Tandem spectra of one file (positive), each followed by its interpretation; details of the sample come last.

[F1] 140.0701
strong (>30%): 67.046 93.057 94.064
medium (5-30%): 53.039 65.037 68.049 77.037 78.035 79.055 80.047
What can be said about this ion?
Likely formula C7H9NO2 ([M+H]+, ion C7H10NO2+). RT = 7.8 min

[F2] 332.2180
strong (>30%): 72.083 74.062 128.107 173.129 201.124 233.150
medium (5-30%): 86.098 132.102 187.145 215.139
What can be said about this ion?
Ion formula C15H30N3O5+; adduct and structure open. Class: Polypeptides. RT = 7.8 min.
Fragment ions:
- 233.150 C10H21N2O4+ (C5H9NO lost)
- 215.139 C10H19N2O3+
- 201.124 C9H17N2O3+
- 187.145 C9H19N2O2+
- 173.129 C8H17N2O2+
- 132.102 C6H14NO2+
- 128.107 C7H14NO+
- 86.098 C5H12N+

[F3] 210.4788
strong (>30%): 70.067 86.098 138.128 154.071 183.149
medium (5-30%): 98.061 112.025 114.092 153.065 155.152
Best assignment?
Formula: undetermined. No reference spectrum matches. RT = 7.8 min

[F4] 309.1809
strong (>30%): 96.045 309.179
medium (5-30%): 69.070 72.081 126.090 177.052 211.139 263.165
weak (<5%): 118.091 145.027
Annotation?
Best ion formula, uncertain: C16H25N2O4+. RT = 7.8 min.
Fragment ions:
- 309.179 C16H25N2O4+ (precursor)
- 145.027 C9H5O2+
- 126.090 C7H12NO+
- 96.045 C5H6NO+
- 72.081 C4H10N+
- 69.070 C5H9+

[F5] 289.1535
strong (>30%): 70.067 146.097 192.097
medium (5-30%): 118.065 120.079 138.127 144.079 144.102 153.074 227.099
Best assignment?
Fragments with one fitting formula: 146.097 C10H12N+, 118.065 C8H8N+. Formula: undetermined. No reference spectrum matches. RT = 7.9 min

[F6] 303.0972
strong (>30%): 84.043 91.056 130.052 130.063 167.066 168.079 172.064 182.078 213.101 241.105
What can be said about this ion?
Formula: undetermined. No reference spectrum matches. RT = 7.9 min

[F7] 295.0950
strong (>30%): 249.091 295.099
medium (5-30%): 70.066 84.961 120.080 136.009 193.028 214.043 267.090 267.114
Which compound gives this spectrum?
Losses from the precursor: CH2O2 to 249.091. Fragments with one fitting formula: 70.066 C4H8N+. Candidate ion formulas, none certain: C10H19N2O6S+ 0.20. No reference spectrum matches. RT = 7.9 min

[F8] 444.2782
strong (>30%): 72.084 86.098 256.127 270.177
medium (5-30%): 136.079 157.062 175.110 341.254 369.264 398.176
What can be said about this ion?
Formula: undetermined. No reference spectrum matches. RT = 8.0 min

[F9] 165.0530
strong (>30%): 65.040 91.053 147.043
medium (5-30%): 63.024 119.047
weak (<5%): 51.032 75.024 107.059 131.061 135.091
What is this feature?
Losses from the precursor: H2O to 147.043, CH2O2 to 119.047, C2H2O3 to 91.053. Formula: undetermined. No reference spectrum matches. RT = 8.0 min

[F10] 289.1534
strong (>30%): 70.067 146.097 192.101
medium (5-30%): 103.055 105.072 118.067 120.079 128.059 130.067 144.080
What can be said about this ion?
Likely formula C16H20N2O3 ([M+H]+, ion C16H21N2O3+). Class: Carboxylic acids and derivatives. RT = 8.0 min.
Fragment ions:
- 192.101 C11H14NO2+ (C5H7NO lost)
- 146.097 C10H12N+
- 144.080 C10H10N+
- 103.055 C8H7+

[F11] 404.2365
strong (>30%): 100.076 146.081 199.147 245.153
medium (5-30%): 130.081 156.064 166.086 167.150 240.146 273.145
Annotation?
Fragments with one fitting formula: 146.081 C6H12NO3+. Formula: undetermined. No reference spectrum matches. RT = 8.0 min

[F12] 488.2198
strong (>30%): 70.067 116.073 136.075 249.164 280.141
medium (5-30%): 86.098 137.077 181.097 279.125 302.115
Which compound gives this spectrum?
Likely formula C24H30N4O7 ([M+H]+, ion C24H31N4O7+). What was isolated is the M+1 isotope of that ion. RT = 8.0 min

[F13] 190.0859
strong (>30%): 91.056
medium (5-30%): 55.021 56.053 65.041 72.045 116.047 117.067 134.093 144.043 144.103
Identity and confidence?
Likely formula C11H11NO2 ([M+H]+, ion C11H12NO2+). RT = 8.0 min

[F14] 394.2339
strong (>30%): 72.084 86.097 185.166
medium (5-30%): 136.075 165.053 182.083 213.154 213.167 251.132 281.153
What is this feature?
Likely formula C20H31N3O5 ([M+H]+, ion C20H32N3O5+). Class: Polypeptides. RT = 8.0 min.
Candidates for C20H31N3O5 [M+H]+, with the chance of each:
- Ile-Val-Tyr, CCC(C)C(N)C(=O)NC(C(=O)NC(Cc1ccc(O)cc1)C(=O)O)C(C)C 0.06
- Val-Ile-Tyr, CCC(C)C(NC(=O)C(N)C(C)C)C(=O)NC(Cc1ccc(O)cc1)C(=O)O 0.05
- none of these 0.89
Fragment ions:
- 281.153 C19H21O2+
- 185.166 C10H21N2O+
- 136.075 C8H10NO+
- 86.097 C5H12N+

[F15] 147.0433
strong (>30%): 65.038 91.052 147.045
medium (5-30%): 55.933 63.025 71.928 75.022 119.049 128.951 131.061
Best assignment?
Losses from the precursor: CO to 119.049. Fragments with one fitting formula: 65.038 C5H5+. Formula: undetermined. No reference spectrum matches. RT = 8.0 min

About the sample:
Source given for the study: vinegar
MS platform: Agilent 5977B,  TripleTOF5600
Run details: material: commercial vinegar
Title: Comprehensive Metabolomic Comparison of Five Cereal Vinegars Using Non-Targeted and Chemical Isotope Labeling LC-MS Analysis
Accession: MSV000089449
